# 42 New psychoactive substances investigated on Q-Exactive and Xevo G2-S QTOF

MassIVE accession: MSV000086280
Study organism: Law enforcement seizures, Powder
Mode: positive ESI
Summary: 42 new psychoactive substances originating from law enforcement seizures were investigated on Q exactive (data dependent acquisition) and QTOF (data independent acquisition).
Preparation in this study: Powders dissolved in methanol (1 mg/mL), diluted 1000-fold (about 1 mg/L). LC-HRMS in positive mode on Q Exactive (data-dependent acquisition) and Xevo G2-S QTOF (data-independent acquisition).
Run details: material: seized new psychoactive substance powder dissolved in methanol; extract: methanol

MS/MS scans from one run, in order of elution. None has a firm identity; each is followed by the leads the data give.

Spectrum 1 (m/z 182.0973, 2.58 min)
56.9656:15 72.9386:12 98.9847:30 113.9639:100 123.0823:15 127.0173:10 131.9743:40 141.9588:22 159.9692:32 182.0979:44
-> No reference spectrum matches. Formula: undetermined. Fragments with one fitting formula: 123.0823 C8H11O+.

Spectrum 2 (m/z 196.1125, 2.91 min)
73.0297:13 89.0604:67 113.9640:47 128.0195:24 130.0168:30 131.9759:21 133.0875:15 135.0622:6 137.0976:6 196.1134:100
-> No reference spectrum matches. Formula: undetermined. Fragments with one fitting formula: 137.0976 C9H13O+, 89.0604 C4H9O2+.

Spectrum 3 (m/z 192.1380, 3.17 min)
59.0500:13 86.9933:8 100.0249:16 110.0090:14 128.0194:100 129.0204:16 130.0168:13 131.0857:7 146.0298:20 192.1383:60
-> Ion formula probably C12H18NO+. A better scan would help confirm this. Much of the strong signal is not assigned to this ion.
